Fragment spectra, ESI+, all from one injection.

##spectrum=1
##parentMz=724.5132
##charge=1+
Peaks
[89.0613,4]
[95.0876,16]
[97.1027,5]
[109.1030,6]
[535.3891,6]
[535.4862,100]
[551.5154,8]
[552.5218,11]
Tentative composition C37H75NO10P+. It comes off at 590 s.
Peak formulas, by exact mass: 535.4862 = C31H68O4P+

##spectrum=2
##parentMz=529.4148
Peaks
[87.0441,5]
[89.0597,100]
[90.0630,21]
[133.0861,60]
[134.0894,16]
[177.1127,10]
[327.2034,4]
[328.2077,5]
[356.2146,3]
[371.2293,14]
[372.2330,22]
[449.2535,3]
Ion C26H58NO9+, likely [M+NH4]+ of C26H54O9; structure open. Class: Organooxygen compounds. What was isolated is the M+1 isotope of that ion. It comes off at 605 s.

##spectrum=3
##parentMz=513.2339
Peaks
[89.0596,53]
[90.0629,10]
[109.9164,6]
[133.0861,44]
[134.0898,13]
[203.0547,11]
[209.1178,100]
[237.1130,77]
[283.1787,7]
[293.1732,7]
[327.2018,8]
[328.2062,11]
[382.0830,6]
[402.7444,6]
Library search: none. No confident formula. Fragments with one fitting formula: 89.0596 C4H9O2+. It comes off at 583 s.

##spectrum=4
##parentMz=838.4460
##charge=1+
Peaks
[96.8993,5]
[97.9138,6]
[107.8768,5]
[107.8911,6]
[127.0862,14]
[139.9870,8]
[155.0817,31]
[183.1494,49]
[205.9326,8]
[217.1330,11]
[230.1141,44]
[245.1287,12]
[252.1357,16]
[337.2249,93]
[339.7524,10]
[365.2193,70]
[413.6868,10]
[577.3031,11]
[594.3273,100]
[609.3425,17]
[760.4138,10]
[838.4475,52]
Tentatively CCC(C)C(NC(=O)C1CCCN1C(=O)CNC(=O)C1CCCN1C(=O)C(Cc1ccccc1)NC(=O)C1CCCN1)C(=O)N1CCCC1C(=O)NC(CC(N)=O)C(=O)O or a related isomer (C41H59N9O10, [M+H]+). It comes off at 218 s.
Chance of each structure for C41H59N9O10 [M+H]+: CCC(C)C(NC(=O)C1CCCN1C(=O)CNC(=O)C1CCCN1C(=O)C(Cc1ccccc1)NC(=O)C1CCCN1)C(=O)N1CCCC1C(=O)NC(CC(N)=O)C(=O)O 0.26; CC(C)CC(NC(=O)C1CCCN1C(=O)CNC(=O)C1CCCN1C(=O)C(Cc1ccccc1)NC(=O)C1CCCN1)C(=O)N1CCCC1C(=O)NC(CC(N)=O)C(=O)O (in silico) 0.04; not listed 0.70
Peak formulas, by exact mass: 127.0862 = C6H11N2O+; 155.0817 = C7H11N2O2+; 183.1494 = C10H19N2O+; 217.1330 = C13H17N2O+; 245.1287 = C14H17N2O2+; 252.1357 = C14H20O4+•; 337.2249 = C19H31NO4+•; 577.3031 = C32H41N4O6+; 760.4138 = C39H54N9O7+ (loss of C2H6O3); 838.4475 = C41H60N9O10+ precursor

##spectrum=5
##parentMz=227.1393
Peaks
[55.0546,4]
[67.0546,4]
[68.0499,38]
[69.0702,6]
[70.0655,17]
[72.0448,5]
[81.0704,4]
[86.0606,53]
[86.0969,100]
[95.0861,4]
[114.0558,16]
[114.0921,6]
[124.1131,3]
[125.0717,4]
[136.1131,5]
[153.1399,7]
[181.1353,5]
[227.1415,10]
Likely cyclo(L-Leu-L-4-Hyp), CC(C)CC1NC(=O)C2CC(O)CN2C1=O or a close isomer (C11H18N2O3, [M+H]+). It comes off at 291 s.
Chance of each structure for C11H18N2O3 [M+H]+: cyclo(L-Leu-L-4-Hyp), CC(C)CC1NC(=O)C2CC(O)CN2C1=O 0.42; CC(C)CC1NC(=O)C2C(O)CCN2C1=O 0.26; CCC(C)C1NC(=O)C2C(O)CCN2C1=O 0.05; CCC(C)C1NC(=O)C2CCC(O)N2C1=O 0.04; CC(C)CC1N=C(O)C2CCC(O)N2C1=O 0.03; not listed 0.20
Peak formulas, by exact mass: 55.0546 = C4H7+; 68.0499 = C4H6N+; 69.0702 = C5H9+; 70.0655 = C4H8N+; 72.0448 = C3H6NO+; 86.0606 = C4H8NO+; 86.0969 = C5H12N+; 95.0861 = C7H11+; 114.0558 = C5H8NO2+; 114.0921 = C6H12NO+; 136.1131 = C9H14N+ (loss of C2H5NO3); 227.1415 = C11H19N2O3+ precursor

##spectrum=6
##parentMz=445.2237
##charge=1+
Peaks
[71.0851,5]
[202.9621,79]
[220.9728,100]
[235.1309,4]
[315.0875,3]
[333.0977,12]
Likely Docusate, CCCCC(CC)COC(=O)CC(C(=O)OCC(CC)CCCC)S(=O)(=O)O (C20H38O7S, [M+Na]+). Class: Fatty Acyls. It comes off at 546 s.
Chance of each structure for C20H38O7S [M+Na]+: Docusate, CCCCC(CC)COC(=O)CC(C(=O)OCC(CC)CCCC)S(=O)(=O)O 0.90; not listed 0.10
Peak formulas, by exact mass: 71.0851 = C5H11+; 202.9621 = C4H4NaO6S+; 220.9728 = C4H6NaO7S+; 333.0977 = C12H22NaO7S+

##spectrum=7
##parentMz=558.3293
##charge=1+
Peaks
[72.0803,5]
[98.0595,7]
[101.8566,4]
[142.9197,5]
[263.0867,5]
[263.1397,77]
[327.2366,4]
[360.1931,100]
Likely CC(C)C(N)C(=O)NC(C(=O)N1CCCC1C(=O)N1CCCC1C(=O)NC(Cc1ccccc1)C(=O)O)C(C)C or a close isomer (C29H43N5O6, [M+H]+). It comes off at 252 s.
Chance of each structure for C29H43N5O6 [M+H]+: CC(C)C(N)C(=O)NC(C(=O)N1CCCC1C(=O)N1CCCC1C(=O)NC(Cc1ccccc1)C(=O)O)C(C)C 0.76; not listed 0.24
Peak formulas, by exact mass: 72.0803 = C4H10N+; 98.0595 = C5H8NO+; 263.1397 = C14H19N2O3+; 360.1931 = C21H28O5+•

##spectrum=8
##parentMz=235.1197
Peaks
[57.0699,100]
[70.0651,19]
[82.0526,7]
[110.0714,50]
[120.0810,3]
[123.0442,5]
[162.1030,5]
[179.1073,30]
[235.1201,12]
Likely Cyclo(his-pro), O=C1C(Cc2cnc[nH]2)N=C(O)C2CCCN12 (C11H14N4O2, [M+H]+). It comes off at 598 s.
Chance of each structure for C11H14N4O2 [M+H]+: Cyclo(his-pro), O=C1C(Cc2cnc[nH]2)N=C(O)C2CCCN12 0.79; C=CCC1NC(=O)C(Cc2cnc[nH]2)NC1=O (in silico) 0.04; not listed 0.17
Peak formulas, by exact mass: 57.0699 = C4H9+; 70.0651 = C4H8N+ pyrrolinium (proline/pyrrolidine immonium); 110.0714 = C5H8N3+ histidine immonium; 123.0442 = C7H7O2+; 162.1030 = C9H12N3+ (loss of C2H3NO2); 235.1201 = C11H15N4O2+ precursor

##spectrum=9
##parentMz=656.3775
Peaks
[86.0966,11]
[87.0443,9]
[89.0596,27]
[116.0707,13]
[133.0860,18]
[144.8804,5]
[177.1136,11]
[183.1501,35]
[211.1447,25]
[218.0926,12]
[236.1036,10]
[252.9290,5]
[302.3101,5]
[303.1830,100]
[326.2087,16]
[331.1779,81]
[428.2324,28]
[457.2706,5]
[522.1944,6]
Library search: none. No confident formula. Fragments with one fitting formula: 116.0707 C5H10NO2+, 89.0596 C4H9O2+, 87.0443 C4H7O2+, 86.0966 C5H12N+. It comes off at 551 s.

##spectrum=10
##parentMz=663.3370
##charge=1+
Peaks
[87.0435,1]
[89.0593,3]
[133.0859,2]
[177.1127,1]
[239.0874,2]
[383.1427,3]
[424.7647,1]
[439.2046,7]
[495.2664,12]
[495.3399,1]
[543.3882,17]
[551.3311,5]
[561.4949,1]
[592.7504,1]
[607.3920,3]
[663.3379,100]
Tentative composition C31H47N6O10+. The call may need more than this one scan. It comes off at 631 s.
Chance of each structure for C31H46N6O10 [M+H]+: CC(NC(=O)C1CCCN1C(=O)C(NC(=O)C(Cc1ccccc1)NC(=O)C(N)CCC(=O)O)C(C)O)C(=O)NC(C(=O)O)C(C)C (in silico) 0.12; not listed 0.88
Peak formulas, by exact mass: 87.0435 = C4H7O2+; 89.0593 = C4H9O2+; 239.0874 = C7H15N2O7+; 383.1427 = C15H21N5O7+•; 439.2046 = C16H31N4O10+; 495.2664 = C20H39N4O10+; 663.3379 = C31H47N6O10+ precursor

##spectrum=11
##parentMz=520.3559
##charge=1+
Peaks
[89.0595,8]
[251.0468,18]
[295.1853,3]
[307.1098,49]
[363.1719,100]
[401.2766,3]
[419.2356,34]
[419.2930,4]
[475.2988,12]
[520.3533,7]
[M+NH4]+ of C30H47O4P; best candidate, uncertain: bis(2,4-ditert-butylphenyl) ethyl phosphate, CCOP(=O)(Oc1ccc(C(C)(C)C)cc1C(C)(C)C)Oc1ccc(C(C)(C)C)cc1C(C)(C)C. It comes off at 627 s.
Chance of each structure for C30H47O4P [M+NH4]+: bis(2,4-ditert-butylphenyl) ethyl phosphate, CCOP(=O)(Oc1ccc(C(C)(C)C)cc1C(C)(C)C)Oc1ccc(C(C)(C)C)cc1C(C)(C)C 0.64; not listed 0.36
Peak formulas, by exact mass: 251.0468 = C12H12O4P+; 307.1098 = C16H20O4P+; 363.1719 = C20H28O4P+; 419.2356 = C24H36O4P+; 520.3533 = C30H51NO4P+ precursor

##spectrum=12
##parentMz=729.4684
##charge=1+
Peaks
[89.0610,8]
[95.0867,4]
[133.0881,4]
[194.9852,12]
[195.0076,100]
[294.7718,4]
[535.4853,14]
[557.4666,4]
Tentative composition C37H71NaO10P+. It comes off at 575 s.
Peak formulas, by exact mass: 557.4666 = C31H67NaO4P+

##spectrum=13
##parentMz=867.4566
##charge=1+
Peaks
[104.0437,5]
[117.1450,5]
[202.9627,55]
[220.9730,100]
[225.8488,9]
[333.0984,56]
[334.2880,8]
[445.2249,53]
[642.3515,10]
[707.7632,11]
Tentative composition C40H76NaO14S2+. It comes off at 546 s.
Peak formulas, by exact mass: 445.2249 = C22H37O7S+

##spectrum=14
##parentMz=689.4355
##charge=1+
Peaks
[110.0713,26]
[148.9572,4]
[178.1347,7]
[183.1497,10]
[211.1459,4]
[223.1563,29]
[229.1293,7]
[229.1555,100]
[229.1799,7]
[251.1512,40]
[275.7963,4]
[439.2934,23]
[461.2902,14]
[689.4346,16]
Tentatively CC(C)CC(NC(=O)C1CCCN1C(=O)C(CC(C)C)NC(=O)C1CCCN1C(=O)C(CC(C)C)NC(=O)C(N)Cc1cnc[nH]1)C(=O)O or a related isomer (C34H56N8O7, [M+H]+). It comes off at 266 s.
Chance of each structure for C34H56N8O7 [M+H]+: CC(C)CC(NC(=O)C1CCCN1C(=O)C(CC(C)C)NC(=O)C1CCCN1C(=O)C(CC(C)C)NC(=O)C(N)Cc1cnc[nH]1)C(=O)O 0.31; CC(C)CC(N)C(=O)NC(Cc1cnc[nH]1)C(=O)NC(CC(C)C)C(=O)N1CCCC1C(=O)NC(CC(C)C)C(=O)N1CCCC1C(=O)O 0.04; not listed 0.65
Peak formulas, by exact mass: 110.0713 = C5H8N3+; 178.1347 = C10H16N3+; 183.1497 = C10H19N2O+; 229.1293 = C9H17N4O3+; 229.1555 = C11H21N2O3+; 229.1799 = C13H25O3+; 251.1512 = C14H21NO3+•; 439.2934 = C23H35N8O+; 461.2902 = C27H41O6+; 689.4346 = C34H57N8O7+ precursor

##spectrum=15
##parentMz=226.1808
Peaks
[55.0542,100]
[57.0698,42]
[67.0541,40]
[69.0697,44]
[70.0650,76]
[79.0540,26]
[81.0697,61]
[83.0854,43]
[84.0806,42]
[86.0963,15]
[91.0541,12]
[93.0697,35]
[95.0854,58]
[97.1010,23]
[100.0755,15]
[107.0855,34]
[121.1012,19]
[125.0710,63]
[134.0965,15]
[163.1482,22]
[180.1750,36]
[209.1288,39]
Tentative composition C13H24NO2+. It comes off at 416 s.
Peak formulas, by exact mass: 55.0542 = C4H7+; 57.0698 = C4H9+; 67.0541 = C5H7+; 69.0697 = C5H9+; 70.0650 = C4H8N+; 79.0540 = C6H7+; 81.0697 = C6H9+; 83.0854 = C6H11+; 84.0806 = C5H10N+; 86.0963 = C5H12N+; 91.0541 = C7H7+; 93.0697 = C7H9+; 95.0854 = C7H11+; 97.1010 = C7H13+; 100.0755 = C5H10NO+; 107.0855 = C8H11+; 121.1012 = C9H13+; 163.1482 = C12H19+ (loss of CH5NO2); 180.1750 = C12H22N+ (loss of CH2O2)

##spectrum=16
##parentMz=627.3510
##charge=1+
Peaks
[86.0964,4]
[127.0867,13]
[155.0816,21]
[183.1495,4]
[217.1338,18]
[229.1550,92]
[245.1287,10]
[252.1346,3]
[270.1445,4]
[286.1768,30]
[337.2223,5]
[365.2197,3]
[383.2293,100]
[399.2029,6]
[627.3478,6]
Likely Isoleucine, L-prolyl-phenylalanyl-prolylglycyl-prolyl-, CCC(C)C(NC(=O)C1CCCN1C(=O)CNC(=O)C1CCCN1C(=O)C(Cc1ccccc1)NC(=O)C1CCCN1)C(=O)O or a close isomer (C32H46N6O7, [M+H]+). Class: Polypeptides. It comes off at 249 s.
Chance of each structure for C32H46N6O7 [M+H]+: Isoleucine, L-prolyl-phenylalanyl-prolylglycyl-prolyl-, CCC(C)C(NC(=O)C1CCCN1C(=O)CNC(=O)C1CCCN1C(=O)C(Cc1ccccc1)NC(=O)C1CCCN1)C(=O)O 0.72; CC(C)CC(NC(=O)C1CCCN1C(=O)CNC(=O)C1CCCN1C(=O)C(Cc1ccccc1)NC(=O)C1CCCN1)C(=O)O (in silico) 0.03; not listed 0.25
Peak formulas, by exact mass: 127.0867 = C6H11N2O+; 155.0816 = C7H11N2O2+; 217.1338 = C13H17N2O+; 229.1550 = C11H21N2O3+; 245.1287 = C14H17N2O2+; 270.1445 = C12H20N3O4+; 286.1768 = C13H24N3O4+; 383.2293 = C18H31N4O5+; 399.2029 = C21H27N4O4+; 627.3478 = C32H47N6O7+ precursor

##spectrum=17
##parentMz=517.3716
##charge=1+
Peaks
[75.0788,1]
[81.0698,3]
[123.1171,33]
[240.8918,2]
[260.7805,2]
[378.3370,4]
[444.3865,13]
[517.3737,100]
Ion C26H54NaO8+, likely [M+Na]+ of C26H54O8; structure open. Another ion of the same compound would help confirm this. It comes off at 629 s.
Peak formulas, by exact mass: 81.0698 = C6H9+; 123.1171 = C9H15+; 517.3737 = C26H54NaO8+ precursor

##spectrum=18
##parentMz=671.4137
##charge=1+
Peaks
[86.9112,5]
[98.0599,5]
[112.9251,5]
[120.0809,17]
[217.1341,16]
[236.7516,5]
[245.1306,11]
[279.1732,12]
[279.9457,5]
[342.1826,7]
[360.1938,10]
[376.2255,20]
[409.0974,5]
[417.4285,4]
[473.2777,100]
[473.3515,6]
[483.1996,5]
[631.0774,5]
Tentatively CC(C)CC(NC(=O)C(Cc1ccccc1)NC(=O)C1CCCN1C(=O)C1CCCN1C(=O)C(NC(=O)C(N)C(C)C)C(C)C)C(=O)O or a related isomer (C35H54N6O7, [M+H]+). It comes off at 278 s.
Chance of each structure for C35H54N6O7 [M+H]+: CC(C)CC(NC(=O)C(Cc1ccccc1)NC(=O)C1CCCN1C(=O)C1CCCN1C(=O)C(NC(=O)C(N)C(C)C)C(C)C)C(=O)O 0.47; CCC(C)C(NC(=O)C(Cc1ccccc1)NC(=O)C1CCCN1C(=O)C1CCCN1C(=O)C(NC(=O)C(N)C(C)C)C(C)C)C(=O)O (in silico) 0.03; not listed 0.50
Peak formulas, by exact mass: 98.0599 = C5H8NO+; 120.0809 = C8H10N+; 217.1341 = C13H17N2O+; 279.1732 = C18H21N3+•; 473.2777 = C27H39NO6+•

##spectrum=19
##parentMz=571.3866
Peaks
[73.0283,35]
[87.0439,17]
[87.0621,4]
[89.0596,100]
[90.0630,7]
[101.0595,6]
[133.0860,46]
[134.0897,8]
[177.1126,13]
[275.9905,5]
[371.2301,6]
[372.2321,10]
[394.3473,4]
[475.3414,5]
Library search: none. Candidate ion formulas, none certain: C31H55O9+ (71% of fragment height). Fragments with one fitting formula: 101.0595 C5H9O2+, 89.0596 C4H9O2+, 87.0439 C4H7O2+, 73.0283 C3H5O2+. It comes off at 525 s.

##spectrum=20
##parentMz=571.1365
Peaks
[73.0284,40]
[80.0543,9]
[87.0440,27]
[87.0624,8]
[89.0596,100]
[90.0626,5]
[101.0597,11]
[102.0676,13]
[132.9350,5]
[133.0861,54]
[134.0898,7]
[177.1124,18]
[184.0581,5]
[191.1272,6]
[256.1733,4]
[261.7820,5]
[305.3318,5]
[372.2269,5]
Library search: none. Candidate ion formulas, none certain: C17H31O21+ (67% of fragment height); C30H23N2O10+ (67% of fragment height). If right, neutral C17H30O21, [M+H]+. If C17H31O21+: peaks explained: 191.1272 C9H19O4+, 101.0597 C5H9O2+, 89.0596 C4H9O2+, 87.0440 C4H7O2+, 73.0284 C3H5O2+. It comes off at 525 s.

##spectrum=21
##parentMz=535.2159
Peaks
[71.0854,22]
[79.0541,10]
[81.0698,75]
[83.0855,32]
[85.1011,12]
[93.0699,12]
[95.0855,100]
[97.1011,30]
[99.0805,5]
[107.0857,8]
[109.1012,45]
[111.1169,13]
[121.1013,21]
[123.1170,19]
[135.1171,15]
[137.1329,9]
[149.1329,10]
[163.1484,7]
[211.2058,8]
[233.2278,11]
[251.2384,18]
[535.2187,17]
Tentative composition C25H36NaO11+. Another ion of the same compound would help confirm this. It comes off at 582 s.
Peak formulas, by exact mass: 71.0854 = C5H11+; 79.0541 = C6H7+; 81.0698 = C6H9+; 83.0855 = C6H11+; 85.1011 = C6H13+; 93.0699 = C7H9+; 95.0855 = C7H11+; 97.1011 = C7H13+; 99.0805 = C6H11O+; 107.0857 = C8H11+; 109.1012 = C8H13+; 111.1169 = C8H15+; 121.1013 = C9H13+; 123.1170 = C9H15+; 135.1171 = C10H15+; 137.1329 = C10H17+; 149.1329 = C11H17+; 163.1484 = C12H19+; 211.2058 = C14H27O+; 535.2187 = C25H36NaO11+ precursor

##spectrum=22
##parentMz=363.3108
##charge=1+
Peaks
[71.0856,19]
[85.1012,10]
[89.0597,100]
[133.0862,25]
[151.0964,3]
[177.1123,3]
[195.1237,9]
Likely 3,6,9,12-Tetraoxatetracosan-1-ol, CCCCCCCCCCCCOCCOCCOCCOCCO or a close isomer (C20H42O5, [M+H]+). It comes off at 584 s.
Chance of each structure for C20H42O5 [M+H]+: 3,6,9,12-Tetraoxatetracosan-1-ol, CCCCCCCCCCCCOCCOCCOCCOCCO 0.88; not listed 0.12
Peak formulas, by exact mass: 71.0856 = C5H11+; 85.1012 = C6H13+; 195.1237 = C8H19O5+

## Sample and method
Acquired on: Orbitrap ID-X
Method: Orbitrap ID-X LC-MS/MS
Run type: blank
Study: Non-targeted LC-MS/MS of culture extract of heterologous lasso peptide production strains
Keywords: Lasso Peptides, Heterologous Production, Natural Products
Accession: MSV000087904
